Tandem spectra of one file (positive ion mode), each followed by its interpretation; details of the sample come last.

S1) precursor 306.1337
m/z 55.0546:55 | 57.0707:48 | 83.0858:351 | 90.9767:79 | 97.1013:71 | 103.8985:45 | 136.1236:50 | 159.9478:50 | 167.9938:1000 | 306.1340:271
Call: Ion formula probably C17H24NS2+. RT = 133 s.
Peaks:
- m/z 306.1340 precursor
- m/z 167.9938 C7H6NS2+
- m/z 97.1013 C7H13+
- m/z 83.0858 C6H11+
- m/z 57.0707 C4H9+
- m/z 55.0546 C4H7+

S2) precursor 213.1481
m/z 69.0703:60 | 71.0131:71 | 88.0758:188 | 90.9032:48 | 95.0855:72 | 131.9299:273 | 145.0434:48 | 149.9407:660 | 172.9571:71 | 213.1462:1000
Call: Likely inorganic or metal-containing ion. RT = 134 s

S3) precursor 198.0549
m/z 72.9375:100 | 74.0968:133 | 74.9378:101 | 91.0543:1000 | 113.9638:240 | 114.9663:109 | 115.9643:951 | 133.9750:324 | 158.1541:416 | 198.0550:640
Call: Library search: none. No formula scored well. RT = 134 s

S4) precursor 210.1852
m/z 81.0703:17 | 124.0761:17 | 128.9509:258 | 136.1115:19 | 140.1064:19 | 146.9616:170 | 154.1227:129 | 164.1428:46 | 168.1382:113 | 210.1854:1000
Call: Likely inorganic or metal-containing ion. This scan alone may not settle the call. RT = 135 s

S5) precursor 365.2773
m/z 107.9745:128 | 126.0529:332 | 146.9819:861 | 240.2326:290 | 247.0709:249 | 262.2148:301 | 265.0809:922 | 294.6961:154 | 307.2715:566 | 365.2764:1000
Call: Ion formula probably C19H38N2NaO3+. RT = 136 s

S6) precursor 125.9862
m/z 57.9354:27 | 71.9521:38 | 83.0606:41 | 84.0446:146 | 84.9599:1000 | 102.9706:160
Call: Probably not a sample metabolite as such: calcium adduct ion, CaC3H4NO2+. RT = 138 s

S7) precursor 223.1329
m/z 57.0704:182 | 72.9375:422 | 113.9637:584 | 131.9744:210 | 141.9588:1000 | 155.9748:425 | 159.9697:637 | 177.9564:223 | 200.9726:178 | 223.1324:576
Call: Ion formula probably C13H19O3+. The call may need more than this one scan. Much of the strong signal is not assigned to this ion. RT = 138 s

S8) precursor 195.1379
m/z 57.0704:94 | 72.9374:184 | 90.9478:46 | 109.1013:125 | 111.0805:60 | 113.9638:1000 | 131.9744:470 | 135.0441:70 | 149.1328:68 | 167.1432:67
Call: Ion formula probably C12H19O2+. Much of the strong signal is not assigned to this ion. RT = 139 s

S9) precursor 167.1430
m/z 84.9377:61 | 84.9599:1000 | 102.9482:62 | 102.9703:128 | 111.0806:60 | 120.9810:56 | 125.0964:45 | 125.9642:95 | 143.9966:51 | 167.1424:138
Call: Likely inorganic or metal-containing ion. RT = 139 s

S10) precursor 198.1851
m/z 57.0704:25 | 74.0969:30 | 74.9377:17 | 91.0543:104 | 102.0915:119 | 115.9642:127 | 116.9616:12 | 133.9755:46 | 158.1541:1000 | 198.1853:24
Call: Ion formula probably C12H24NO+. RT = 139 s.
Peaks:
- m/z 198.1853 precursor
- m/z 158.1541 C9H20NO+ (loss of C3H4)
- m/z 102.0915 C5H12NO+ (loss of C7H12)
- m/z 91.0543 C7H7+

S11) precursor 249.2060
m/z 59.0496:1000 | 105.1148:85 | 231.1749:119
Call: Likely formula C13H28O4 ([M+H]+, ion C13H29O4+). RT = 140 s.
Peaks:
- m/z 59.0496 C3H7O+
Ranked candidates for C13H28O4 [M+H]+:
- Tri(propylene glycol) butyl ether, CCCCOCC(C)OCC(C)OCC(C)O: 5%
- 1-[1-(1-butoxypropan-2-yloxy)propan-2-yloxy]propan-1-ol, CCCCOCC(C)OCC(C)OC(O)CC: 4%
- 3-(10-hydroxydecoxy)propane-1,2-diol, OCCCCCCCCCCOCC(O)CO (in silico): 3%
- other: 88%

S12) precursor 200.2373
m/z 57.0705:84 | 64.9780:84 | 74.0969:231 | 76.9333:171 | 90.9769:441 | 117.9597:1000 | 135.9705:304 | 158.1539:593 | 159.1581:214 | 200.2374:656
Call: Ion formula C13H30N+; adduct and structure open. Much of the strong signal is not assigned to this ion. RT = 141 s

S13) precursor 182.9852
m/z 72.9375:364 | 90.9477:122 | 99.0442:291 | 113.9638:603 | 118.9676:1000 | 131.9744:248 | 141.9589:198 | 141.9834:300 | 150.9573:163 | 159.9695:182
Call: Likely inorganic or metal-containing ion. RT = 141 s

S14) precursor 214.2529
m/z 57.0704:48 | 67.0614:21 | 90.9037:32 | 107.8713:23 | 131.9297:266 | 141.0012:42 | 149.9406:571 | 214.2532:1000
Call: Ion formula probably C14H32N+. RT = 141 s

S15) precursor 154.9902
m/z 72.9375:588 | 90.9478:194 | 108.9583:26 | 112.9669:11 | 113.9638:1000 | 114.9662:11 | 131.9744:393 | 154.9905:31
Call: Likely inorganic or metal-containing ion. RT = 142 s

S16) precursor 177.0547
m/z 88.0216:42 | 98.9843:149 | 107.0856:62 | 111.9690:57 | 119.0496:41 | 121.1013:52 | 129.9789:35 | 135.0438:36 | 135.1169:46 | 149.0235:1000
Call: Ion formula C10H9O3+; adduct and structure open. This scan alone may not settle the call. RT = 142 s.
Peaks:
- m/z 149.0235 C8H5O3+ (loss of C2H4)
- m/z 119.0496 C8H7O+ (loss of C2H2O2)
Ranked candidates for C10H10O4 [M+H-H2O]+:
- Monoethyl phthalate, CCOC(=O)c1ccccc1C(=O)O: 40%
- other: 60%

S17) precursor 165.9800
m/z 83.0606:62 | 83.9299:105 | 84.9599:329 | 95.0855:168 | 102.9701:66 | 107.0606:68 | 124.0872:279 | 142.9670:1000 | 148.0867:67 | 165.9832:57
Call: Likely inorganic or metal-containing ion. This scan alone may not settle the call. RT = 142 s

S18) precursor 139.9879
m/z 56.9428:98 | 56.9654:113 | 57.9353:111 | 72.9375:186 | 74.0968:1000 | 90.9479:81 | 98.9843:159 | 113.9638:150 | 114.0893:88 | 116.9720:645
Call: Likely inorganic or metal-containing ion. RT = 143 s

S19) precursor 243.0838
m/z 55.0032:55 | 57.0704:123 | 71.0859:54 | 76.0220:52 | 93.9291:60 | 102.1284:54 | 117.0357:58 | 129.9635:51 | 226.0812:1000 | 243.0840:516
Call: Ion formula probably C15H15OS+. This scan alone may not settle the call. RT = 143 s.
Peaks:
- m/z 243.0840 precursor
- m/z 226.0812 C15H14S+•
- m/z 57.0704 C4H9+
Ranked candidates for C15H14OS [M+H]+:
- 2-ethyl-8-methyldibenzothiophene 5-oxide, CCc1ccc2c(c1)-c1cc(C)ccc1S2=O: 11%
- 9,9-dimethylthioxanthene 10-oxide, CC1(C)c2ccccc2S(=O)c2ccccc21: 8%
- 3-ethyl-7-methyldibenzothiophene 5-oxide, CCc1ccc2c(c1)S(=O)c1cc(C)ccc1-2: 3%
- other: 78%

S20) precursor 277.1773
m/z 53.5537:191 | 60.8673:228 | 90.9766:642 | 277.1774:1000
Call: Ion formula probably C15H26NaO3+. Another ion of the same compound would help confirm this. RT = 144 s

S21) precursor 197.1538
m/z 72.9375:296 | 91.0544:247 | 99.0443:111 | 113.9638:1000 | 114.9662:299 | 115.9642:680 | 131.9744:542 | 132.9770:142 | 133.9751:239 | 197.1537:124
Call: Likely inorganic or metal-containing ion. RT = 144 s

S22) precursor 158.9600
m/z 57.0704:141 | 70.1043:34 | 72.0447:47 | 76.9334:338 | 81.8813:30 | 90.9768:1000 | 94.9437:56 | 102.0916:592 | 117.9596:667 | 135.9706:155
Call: Likely inorganic or metal-containing ion. RT = 145 s

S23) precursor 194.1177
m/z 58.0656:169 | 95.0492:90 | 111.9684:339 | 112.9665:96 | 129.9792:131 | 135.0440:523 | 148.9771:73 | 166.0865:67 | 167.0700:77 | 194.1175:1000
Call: Likely formula C11H16NO2 ([M]+, ion C11H16NO2+). RT = 145 s.
Peaks:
- m/z 194.1175 precursor
- m/z 166.0865 C9H12NO2+ (loss of C2H4)
- m/z 135.0440 C8H7O2+ (loss of C3H9N)
- m/z 95.0492 C6H7O+ (loss of C5H9NO)
- m/z 58.0656 C3H8N+
Ranked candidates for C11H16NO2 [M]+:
- (4-carboxyphenyl)methyl-trimethylazanium, C[N+](C)(C)Cc1ccc(C(=O)O)cc1: 32%
- other: 68%

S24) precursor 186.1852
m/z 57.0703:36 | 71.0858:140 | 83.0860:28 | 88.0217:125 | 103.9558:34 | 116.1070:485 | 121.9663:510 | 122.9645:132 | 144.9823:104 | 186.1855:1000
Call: Likely formula C11H23NO ([M+H]+, ion C11H24NO+). RT = 146 s

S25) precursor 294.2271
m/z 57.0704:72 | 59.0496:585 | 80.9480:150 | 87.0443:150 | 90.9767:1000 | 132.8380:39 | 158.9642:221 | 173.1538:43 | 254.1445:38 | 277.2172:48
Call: Ion formula probably C14H32NO5+. Much of the strong signal is not assigned to this ion. RT = 147 s

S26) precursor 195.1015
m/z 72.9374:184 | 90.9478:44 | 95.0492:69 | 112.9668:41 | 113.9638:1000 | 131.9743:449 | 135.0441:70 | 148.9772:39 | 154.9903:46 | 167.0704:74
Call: Ion formula probably C11H15O3+. Much of the strong signal is not assigned to this ion. RT = 148 s

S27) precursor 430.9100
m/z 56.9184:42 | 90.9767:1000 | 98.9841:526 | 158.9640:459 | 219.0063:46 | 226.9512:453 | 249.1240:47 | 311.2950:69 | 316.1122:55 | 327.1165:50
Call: Likely inorganic or metal-containing ion. RT = 148 s

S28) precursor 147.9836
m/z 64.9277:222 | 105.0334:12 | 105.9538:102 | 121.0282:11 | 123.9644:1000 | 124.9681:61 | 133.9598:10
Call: Likely inorganic or metal-containing ion. RT = 149 s

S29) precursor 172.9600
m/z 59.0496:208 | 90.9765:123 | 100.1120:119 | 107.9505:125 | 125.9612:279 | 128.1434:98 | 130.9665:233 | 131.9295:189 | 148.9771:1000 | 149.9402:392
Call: Likely inorganic or metal-containing ion. RT = 150 s

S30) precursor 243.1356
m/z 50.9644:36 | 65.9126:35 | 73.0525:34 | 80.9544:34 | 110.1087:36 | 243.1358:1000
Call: Ion formula probably C14H20NaO2+. RT = 150 s

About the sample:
Mass spectrometer: Q Exactive
Run type: blank
Project: ONR Primary - Rat - fecal
